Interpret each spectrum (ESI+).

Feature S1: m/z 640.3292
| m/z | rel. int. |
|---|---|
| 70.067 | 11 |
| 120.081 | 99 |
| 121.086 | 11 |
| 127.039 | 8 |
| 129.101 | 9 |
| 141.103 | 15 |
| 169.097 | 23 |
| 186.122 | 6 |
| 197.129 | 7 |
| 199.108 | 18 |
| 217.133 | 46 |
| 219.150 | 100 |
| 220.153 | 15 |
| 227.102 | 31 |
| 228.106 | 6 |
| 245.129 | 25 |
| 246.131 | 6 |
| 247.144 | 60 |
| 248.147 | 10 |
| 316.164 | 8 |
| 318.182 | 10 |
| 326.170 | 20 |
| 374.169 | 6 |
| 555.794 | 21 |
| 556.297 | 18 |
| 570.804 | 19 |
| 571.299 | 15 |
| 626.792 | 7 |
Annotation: Low-mass fragments fit 141.103 C7H13N2O+, 120.081 C8H10N+. No formula scored well. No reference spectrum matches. Retention time: 4.3 min.

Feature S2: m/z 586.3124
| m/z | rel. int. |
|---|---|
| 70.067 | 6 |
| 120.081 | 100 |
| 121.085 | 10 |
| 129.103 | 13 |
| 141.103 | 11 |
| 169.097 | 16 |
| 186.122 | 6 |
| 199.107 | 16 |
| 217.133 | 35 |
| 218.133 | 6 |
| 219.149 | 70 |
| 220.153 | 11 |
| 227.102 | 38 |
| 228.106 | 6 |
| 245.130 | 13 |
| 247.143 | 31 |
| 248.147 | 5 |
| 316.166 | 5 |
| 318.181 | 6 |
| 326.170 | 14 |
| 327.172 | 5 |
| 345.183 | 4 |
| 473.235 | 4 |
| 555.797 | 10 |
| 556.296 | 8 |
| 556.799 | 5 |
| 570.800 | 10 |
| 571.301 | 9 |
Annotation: Low-mass fragments fit 141.103 C7H13N2O+, 129.103 C6H13N2O+, 120.081 C8H10N+. No formula scored well. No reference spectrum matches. Retention time: 4.3 min.

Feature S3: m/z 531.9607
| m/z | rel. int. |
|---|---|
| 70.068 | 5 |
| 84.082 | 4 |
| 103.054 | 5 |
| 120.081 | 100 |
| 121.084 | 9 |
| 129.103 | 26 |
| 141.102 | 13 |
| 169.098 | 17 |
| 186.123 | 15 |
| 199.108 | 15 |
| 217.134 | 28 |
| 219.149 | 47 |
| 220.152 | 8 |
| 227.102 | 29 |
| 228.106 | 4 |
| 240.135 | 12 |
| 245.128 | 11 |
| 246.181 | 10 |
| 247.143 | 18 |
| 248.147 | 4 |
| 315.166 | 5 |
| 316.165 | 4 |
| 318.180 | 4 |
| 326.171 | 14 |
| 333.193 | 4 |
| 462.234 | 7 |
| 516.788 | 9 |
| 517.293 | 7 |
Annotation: Low-mass fragments fit 129.103 C6H13N2O+, 120.081 C8H10N+, 103.054 C8H7+. No formula scored well. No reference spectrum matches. Retention time: 4.3 min.

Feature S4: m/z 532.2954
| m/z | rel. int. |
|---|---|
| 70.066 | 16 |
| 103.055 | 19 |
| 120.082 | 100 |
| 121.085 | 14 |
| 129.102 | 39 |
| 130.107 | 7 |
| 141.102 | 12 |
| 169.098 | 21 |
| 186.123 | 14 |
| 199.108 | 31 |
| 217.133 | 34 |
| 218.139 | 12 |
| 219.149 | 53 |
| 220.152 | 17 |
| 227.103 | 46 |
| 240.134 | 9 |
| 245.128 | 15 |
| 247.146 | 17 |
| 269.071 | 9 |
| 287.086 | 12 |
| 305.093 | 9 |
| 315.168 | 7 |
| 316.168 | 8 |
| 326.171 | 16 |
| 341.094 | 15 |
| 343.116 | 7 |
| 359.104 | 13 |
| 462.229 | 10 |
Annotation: Low-mass fragments fit 120.082 C8H10N+, 103.055 C8H7+, 70.066 C4H8N+. No formula scored well. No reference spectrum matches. Retention time: 4.4 min.

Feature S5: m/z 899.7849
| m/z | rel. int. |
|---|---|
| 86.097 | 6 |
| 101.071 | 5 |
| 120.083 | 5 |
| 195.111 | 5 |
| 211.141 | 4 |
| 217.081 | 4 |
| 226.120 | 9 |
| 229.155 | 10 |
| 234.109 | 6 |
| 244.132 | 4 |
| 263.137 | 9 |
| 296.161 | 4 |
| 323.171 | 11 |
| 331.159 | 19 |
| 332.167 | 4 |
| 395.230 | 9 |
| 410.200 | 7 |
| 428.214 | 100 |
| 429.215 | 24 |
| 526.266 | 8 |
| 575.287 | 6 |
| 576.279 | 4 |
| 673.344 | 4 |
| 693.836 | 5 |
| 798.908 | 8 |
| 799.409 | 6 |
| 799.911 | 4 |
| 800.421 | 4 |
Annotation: Low-mass fragments fit 101.071 C4H9N2O+, 86.097 C5H12N+. No formula scored well. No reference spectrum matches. Retention time: 4.4 min.

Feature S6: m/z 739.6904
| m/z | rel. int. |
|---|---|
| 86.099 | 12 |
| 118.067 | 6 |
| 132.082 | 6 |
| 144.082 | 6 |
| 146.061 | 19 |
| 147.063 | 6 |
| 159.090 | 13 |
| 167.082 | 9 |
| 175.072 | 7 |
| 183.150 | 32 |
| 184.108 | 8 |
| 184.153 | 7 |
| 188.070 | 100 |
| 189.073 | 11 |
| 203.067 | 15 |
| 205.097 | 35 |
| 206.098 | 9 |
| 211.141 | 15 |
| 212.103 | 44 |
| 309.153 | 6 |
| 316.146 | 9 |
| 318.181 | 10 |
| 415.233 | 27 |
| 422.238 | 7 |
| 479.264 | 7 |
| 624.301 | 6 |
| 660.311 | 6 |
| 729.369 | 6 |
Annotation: Low-mass fragments fit 167.082 C8H11N2O2+, 144.082 C10H10N+. No formula scored well. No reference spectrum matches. Retention time: 4.4 min.

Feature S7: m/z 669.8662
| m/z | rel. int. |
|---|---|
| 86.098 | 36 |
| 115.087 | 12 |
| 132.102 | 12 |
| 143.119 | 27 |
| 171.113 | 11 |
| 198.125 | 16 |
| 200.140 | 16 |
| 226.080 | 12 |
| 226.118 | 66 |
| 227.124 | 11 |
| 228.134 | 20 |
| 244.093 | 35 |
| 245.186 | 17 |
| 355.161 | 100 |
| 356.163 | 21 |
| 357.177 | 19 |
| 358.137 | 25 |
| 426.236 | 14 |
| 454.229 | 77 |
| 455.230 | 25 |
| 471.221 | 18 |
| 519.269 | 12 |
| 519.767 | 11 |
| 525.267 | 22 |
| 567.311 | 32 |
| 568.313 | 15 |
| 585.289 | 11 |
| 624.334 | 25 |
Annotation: Low-mass fragments fit 143.119 C7H15N2O+, 115.087 C5H11N2O+. No formula scored well. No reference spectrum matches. Retention time: 4.5 min.

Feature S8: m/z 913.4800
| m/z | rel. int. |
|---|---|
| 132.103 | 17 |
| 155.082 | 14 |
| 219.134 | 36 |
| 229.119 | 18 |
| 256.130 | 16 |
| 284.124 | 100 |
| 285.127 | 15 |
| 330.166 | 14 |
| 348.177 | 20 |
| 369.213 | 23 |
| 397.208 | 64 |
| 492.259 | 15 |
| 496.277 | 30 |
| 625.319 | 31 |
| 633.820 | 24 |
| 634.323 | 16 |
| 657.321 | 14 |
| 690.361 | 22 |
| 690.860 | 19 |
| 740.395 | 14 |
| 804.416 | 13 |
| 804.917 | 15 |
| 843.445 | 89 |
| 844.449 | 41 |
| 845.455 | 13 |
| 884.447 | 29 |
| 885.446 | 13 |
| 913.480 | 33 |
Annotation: Low-mass fragments fit 155.082 C7H11N2O2+, 132.103 C6H14NO2+. No formula scored well. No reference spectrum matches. Retention time: 4.5 min.

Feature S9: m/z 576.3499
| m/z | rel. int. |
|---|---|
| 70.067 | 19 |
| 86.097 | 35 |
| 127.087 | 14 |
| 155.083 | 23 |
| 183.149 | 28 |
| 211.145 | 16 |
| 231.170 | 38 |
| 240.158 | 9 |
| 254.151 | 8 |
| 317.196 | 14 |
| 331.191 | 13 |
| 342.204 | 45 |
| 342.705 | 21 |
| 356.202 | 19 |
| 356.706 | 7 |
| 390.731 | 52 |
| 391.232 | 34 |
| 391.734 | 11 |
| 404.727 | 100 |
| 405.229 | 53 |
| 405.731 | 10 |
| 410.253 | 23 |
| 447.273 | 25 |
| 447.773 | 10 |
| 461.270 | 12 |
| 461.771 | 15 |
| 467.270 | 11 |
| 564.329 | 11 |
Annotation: Best ion formula, uncertain: C28H46N7O6+. The call may need more than this one scan. Confidence 0.55. Retention time: 4.5 min.
Peak formulas, by exact mass: 461.270: C26H33N6O2+ | 447.273: C22H35N6O4+ | 410.253: C18H32N7O4+ | 405.229: C23H33O6+ | 391.232: C15H31N6O6+ | 331.191: C20H27O4+ | 254.151: C12H20N3O3+ | 240.158: C9H18N7O+ | 231.170: C11H23N2O3+ | 211.145: C11H19N2O2+ | 155.083: C7H11N2O2+ | 127.087: C6H11N2O+ | 86.097: C5H12N+

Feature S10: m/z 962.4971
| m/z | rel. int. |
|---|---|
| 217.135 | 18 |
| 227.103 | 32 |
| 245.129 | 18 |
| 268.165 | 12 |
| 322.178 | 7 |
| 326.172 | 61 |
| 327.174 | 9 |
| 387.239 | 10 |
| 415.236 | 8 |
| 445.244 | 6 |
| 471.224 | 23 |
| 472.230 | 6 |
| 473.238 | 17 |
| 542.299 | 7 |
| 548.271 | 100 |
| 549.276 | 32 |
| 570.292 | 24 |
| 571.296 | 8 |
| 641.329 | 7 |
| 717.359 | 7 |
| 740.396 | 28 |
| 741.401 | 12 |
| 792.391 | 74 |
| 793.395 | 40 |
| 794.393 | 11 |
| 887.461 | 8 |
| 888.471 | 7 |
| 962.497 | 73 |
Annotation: Ion C48H68N9O12+, likely [M+H]+ of C48H67N9O12; structure open. Likely class: Carboxylic acids and derivatives. Confidence 0.85. Retention time: 4.5 min.
Peak formulas, by exact mass: 962.497: C48H68N9O12+ (precursor) | 887.461: C47H63N6O11+ loss of CH5N3O | 793.395: C43H57N2O12+ | 326.172: C15H24N3O5+ | 245.129: C14H17N2O2+ | 227.103: C10H15N2O4+ | 217.135: C13H17N2O+
Possible structures for C48H67N9O12 [M+H]+ (probability): CC(NC(=O)C(N)C(C)C)C(=O)N1CCCC1C(=O)NC(Cc1ccccc1)C(=O)N1CCCC1C(=O)NC(CCC(=O)O)C(=O)NC(C(=O)NC(Cc1ccccc1)C(=O)NCC(=O)O)C(C)C (in silico) (14%) | something else (86%)

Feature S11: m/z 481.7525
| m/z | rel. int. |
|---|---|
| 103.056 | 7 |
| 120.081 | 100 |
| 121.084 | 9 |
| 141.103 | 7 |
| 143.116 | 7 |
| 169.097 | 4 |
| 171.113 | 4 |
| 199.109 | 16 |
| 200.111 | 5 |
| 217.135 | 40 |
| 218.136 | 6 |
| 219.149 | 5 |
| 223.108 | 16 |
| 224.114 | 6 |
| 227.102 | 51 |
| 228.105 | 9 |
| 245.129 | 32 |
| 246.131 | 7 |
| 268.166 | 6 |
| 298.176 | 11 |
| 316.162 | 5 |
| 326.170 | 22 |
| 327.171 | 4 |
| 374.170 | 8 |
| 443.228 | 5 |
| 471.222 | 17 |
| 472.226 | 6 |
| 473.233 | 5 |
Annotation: Low-mass fragments fit 141.103 C7H13N2O+, 120.081 C8H10N+. No formula scored well. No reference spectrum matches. Retention time: 4.5 min.

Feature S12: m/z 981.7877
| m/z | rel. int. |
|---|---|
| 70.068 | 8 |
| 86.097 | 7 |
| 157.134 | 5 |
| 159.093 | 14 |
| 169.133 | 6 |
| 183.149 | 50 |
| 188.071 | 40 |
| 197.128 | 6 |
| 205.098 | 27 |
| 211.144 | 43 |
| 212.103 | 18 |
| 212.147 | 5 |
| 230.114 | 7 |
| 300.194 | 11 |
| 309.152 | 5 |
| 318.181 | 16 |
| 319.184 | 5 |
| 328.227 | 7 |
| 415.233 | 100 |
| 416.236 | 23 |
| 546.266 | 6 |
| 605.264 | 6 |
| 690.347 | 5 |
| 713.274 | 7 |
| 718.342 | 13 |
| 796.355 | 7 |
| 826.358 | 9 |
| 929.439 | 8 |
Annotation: Low-mass fragments fit 159.093 C10H11N2+, 86.097 C5H12N+. No formula scored well. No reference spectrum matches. Retention time: 4.6 min.

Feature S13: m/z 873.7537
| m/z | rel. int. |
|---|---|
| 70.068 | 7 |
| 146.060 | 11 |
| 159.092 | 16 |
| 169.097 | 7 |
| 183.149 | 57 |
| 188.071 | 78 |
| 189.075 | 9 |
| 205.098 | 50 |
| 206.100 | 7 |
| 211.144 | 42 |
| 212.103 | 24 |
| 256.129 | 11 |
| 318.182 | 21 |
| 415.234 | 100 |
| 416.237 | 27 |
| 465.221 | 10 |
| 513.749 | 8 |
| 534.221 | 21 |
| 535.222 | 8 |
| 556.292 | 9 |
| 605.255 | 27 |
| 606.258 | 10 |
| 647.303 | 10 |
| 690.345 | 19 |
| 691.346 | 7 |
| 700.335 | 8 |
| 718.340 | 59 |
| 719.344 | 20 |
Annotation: Low-mass fragments fit 159.092 C10H11N2+. No formula scored well. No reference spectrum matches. Retention time: 4.6 min.

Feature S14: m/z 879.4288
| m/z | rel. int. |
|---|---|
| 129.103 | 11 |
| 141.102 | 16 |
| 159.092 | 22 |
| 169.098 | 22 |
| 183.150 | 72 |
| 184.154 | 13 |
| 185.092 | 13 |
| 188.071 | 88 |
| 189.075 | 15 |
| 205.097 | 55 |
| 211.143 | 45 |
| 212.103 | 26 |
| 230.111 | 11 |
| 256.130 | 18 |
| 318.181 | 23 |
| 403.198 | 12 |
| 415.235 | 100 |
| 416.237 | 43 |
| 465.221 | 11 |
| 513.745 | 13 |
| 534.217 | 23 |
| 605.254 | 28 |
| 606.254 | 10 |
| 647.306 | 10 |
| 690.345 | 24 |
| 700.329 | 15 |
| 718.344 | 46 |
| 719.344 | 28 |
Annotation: Best ion formula, uncertain: C48H59N6O10+. Confidence 0.80. Retention time: 4.6 min.
Peak formulas, by exact mass: 256.130: C11H18N3O4+ | 212.103: C7H12N6O2+• | 211.143: C9H17N5O+• | 205.097: C9H11N5O+• | 188.071: C11H10NO2+ | 185.092: C8H13N2O3+ | 183.150: C10H19N2O+ | 169.098: C8H13N2O2+ | 159.092: C10H11N2+ | 129.103: C6H13N2O+

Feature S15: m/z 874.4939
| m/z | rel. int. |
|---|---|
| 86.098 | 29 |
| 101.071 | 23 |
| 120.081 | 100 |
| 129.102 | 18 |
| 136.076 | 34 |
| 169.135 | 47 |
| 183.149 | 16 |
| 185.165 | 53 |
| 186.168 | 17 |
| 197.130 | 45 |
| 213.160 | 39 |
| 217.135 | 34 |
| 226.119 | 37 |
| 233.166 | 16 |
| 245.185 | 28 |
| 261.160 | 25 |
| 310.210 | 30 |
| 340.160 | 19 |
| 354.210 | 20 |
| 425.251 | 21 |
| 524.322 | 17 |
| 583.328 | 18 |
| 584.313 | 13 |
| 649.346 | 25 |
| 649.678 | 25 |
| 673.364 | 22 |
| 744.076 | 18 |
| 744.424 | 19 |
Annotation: Low-mass fragments fit 169.135 C9H17N2O+, 120.081 C8H10N+, 101.071 C4H9N2O+. No formula scored well. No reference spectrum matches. Retention time: 4.7 min.

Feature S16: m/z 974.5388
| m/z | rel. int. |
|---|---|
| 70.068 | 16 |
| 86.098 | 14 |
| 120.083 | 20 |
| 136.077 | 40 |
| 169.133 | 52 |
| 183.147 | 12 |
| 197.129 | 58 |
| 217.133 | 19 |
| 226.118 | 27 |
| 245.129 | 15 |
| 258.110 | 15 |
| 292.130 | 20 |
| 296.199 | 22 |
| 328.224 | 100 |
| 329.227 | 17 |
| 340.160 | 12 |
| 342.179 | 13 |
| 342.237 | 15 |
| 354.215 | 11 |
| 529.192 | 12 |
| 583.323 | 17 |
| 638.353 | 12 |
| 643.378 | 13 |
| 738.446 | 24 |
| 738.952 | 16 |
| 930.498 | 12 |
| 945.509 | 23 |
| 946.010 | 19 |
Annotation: Low-mass fragments fit 136.077 C8H10NO+. No formula scored well. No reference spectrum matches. Retention time: 4.7 min.

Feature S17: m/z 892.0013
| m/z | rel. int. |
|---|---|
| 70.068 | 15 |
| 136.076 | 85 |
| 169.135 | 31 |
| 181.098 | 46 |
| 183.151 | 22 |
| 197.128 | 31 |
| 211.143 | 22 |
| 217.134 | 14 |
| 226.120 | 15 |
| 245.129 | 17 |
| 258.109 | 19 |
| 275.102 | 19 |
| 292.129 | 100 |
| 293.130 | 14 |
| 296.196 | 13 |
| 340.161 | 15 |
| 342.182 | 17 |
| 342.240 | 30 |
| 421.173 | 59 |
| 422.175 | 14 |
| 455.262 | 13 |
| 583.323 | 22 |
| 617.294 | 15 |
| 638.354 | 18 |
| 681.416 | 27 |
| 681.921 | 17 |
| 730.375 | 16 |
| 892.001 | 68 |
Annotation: Low-mass fragments fit 169.135 C9H17N2O+. No formula scored well. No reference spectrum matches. Retention time: 4.8 min.

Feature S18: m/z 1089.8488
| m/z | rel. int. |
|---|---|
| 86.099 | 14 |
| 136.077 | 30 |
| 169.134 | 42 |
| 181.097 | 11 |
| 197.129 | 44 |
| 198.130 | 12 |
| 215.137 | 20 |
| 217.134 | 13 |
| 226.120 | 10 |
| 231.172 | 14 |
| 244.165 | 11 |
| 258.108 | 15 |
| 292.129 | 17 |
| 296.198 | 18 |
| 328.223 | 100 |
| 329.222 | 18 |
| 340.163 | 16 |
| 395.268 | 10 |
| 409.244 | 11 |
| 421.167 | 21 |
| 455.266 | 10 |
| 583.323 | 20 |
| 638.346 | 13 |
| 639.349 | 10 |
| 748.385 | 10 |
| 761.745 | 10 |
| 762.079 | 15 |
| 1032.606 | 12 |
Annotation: Low-mass fragments fit 136.077 C8H10NO+. No formula scored well. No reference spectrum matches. Retention time: 4.8 min.

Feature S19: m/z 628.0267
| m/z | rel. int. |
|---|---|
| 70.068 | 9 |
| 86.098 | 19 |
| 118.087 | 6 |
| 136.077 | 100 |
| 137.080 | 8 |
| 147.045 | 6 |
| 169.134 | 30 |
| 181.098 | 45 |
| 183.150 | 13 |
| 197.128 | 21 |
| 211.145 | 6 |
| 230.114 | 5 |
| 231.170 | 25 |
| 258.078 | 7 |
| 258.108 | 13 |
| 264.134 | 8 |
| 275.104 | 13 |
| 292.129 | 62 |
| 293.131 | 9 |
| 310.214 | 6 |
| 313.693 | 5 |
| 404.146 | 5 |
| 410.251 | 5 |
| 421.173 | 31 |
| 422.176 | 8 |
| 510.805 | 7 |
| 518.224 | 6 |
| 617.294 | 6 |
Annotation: Low-mass fragments fit 169.134 C9H17N2O+, 136.077 C8H10NO+, 118.087 C5H12NO2+. No formula scored well. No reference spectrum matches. Retention time: 4.9 min.

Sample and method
Source given for the study: food metagenome
MS platform: maXis
Study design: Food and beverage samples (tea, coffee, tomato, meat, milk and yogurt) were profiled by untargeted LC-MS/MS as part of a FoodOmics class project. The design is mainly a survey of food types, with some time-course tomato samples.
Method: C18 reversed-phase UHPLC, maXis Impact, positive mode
Extract: ethanol
Material: yogurt
Data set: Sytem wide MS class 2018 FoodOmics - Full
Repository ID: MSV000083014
